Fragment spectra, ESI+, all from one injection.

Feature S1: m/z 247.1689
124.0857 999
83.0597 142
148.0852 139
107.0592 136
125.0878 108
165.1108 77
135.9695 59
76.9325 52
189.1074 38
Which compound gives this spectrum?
Tentative composition C12H19N6+. Retention 605 s.
Annotated peaks: 83.0597 = C4H7N2+ loss of C8H12N4 | 107.0592 = C6H7N2+ loss of C6H12N4 | 124.0857 = C6H10N3+ loss of C6H9N3 | 148.0852 = C8H10N3+ loss of C4H9N3

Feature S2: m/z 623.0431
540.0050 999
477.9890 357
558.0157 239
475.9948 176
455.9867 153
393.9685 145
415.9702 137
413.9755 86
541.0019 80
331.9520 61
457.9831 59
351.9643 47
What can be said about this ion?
Reads as inorganic or metal-containing ion. This scan alone may not settle the call. Retention 798 s.

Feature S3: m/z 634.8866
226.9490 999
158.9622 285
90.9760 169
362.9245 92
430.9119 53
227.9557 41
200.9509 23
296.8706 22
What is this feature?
Reads as inorganic or metal-containing ion. Retention 790 s.

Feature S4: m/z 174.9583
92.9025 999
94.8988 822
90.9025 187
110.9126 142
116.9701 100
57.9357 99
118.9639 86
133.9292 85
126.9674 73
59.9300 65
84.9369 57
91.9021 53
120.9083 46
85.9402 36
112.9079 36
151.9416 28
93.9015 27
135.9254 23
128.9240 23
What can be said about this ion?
Reads as inorganic or metal-containing ion. Retention 798 s.

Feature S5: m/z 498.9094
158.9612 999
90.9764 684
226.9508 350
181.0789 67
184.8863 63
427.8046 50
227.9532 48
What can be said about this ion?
Reads as inorganic or metal-containing ion. Retention 785 s.

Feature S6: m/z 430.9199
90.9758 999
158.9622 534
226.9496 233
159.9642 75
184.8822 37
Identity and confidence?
Likely salt cluster ion: C6H6O12Na7+. Retention 789 s.

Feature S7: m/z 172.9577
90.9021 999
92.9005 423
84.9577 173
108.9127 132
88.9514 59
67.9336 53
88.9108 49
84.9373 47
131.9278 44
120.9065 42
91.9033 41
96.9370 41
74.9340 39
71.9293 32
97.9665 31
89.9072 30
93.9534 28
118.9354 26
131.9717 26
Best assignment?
Reads as inorganic or metal-containing ion. Retention 801 s.

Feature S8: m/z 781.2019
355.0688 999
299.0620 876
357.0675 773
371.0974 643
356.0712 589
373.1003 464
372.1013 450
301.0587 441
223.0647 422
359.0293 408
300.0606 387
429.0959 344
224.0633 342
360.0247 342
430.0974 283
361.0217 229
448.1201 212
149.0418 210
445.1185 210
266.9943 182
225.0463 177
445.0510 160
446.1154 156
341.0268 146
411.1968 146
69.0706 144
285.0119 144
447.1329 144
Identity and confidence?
Reads as siloxane background ion. This scan alone may not settle the call. Retention 639 s.

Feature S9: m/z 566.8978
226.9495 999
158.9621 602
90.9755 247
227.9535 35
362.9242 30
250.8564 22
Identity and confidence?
Reads as inorganic or metal-containing ion. Retention 791 s.

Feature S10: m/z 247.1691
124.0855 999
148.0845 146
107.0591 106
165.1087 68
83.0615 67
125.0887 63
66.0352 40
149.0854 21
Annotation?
Tentative composition C12H19N6+. Retention 701 s.
Annotated peaks: 66.0352 = C4H4N+ loss of C8H15N5 | 83.0615 = C4H7N2+ loss of C8H12N4 | 107.0591 = C6H7N2+ loss of C6H12N4 | 124.0855 = C6H10N3+ loss of C6H9N3

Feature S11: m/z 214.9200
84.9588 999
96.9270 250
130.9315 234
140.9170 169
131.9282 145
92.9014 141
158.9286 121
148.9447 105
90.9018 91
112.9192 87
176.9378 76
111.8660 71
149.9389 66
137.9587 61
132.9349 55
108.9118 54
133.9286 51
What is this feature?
Reads as inorganic or metal-containing ion. Retention 803 s.

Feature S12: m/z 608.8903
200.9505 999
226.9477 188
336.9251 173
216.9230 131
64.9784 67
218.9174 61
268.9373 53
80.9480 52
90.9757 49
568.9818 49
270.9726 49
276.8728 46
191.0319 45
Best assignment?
Reads as inorganic or metal-containing ion. Retention 785 s.

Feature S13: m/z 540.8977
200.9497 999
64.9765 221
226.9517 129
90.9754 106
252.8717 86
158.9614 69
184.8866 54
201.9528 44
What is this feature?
Reads as inorganic or metal-containing ion. Retention 791 s.

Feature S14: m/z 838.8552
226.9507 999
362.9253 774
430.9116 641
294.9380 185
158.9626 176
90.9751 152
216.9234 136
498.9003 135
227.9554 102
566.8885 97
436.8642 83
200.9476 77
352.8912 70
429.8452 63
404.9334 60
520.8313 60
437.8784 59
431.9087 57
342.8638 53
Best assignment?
Likely salt cluster ion: C12H8O20F6Na11+. Retention 787 s.

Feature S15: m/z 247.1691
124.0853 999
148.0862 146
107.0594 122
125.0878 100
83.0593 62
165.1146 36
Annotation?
Tentative composition C12H19N6+. Retention 732 s.
Annotated peaks: 83.0593 = C4H7N2+ loss of C8H12N4 | 107.0594 = C6H7N2+ loss of C6H12N4 | 124.0853 = C6H10N3+ loss of C6H9N3 | 148.0862 = C8H10N3+ loss of C4H9N3

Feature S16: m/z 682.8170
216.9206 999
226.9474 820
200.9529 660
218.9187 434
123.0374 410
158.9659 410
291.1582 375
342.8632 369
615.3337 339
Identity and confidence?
Reads as inorganic or metal-containing ion. Retention 776 s.

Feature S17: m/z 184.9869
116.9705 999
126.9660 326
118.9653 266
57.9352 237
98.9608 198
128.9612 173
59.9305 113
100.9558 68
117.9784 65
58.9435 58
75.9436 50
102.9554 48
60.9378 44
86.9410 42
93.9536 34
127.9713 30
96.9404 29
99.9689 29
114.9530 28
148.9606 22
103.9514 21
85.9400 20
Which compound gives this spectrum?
Reads as inorganic or metal-containing ion. Retention 798 s.

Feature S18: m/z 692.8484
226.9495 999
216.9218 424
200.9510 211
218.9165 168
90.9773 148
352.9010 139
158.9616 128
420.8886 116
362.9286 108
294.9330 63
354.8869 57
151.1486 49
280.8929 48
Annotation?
Reads as inorganic or metal-containing ion. Retention 785 s.

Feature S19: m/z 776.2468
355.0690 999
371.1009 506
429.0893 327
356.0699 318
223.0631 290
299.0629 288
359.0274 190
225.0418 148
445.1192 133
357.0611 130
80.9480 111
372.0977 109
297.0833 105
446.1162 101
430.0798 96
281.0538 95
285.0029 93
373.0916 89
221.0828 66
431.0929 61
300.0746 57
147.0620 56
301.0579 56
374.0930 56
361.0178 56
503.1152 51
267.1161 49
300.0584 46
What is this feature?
Reads as siloxane background ion. Retention 639 s.

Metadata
Species: Homo sapiens
Acquired on: maXis
Material: feces
Clinical group: Crohn's disease
Data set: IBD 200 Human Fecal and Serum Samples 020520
Keywords: human, fecal, IBD
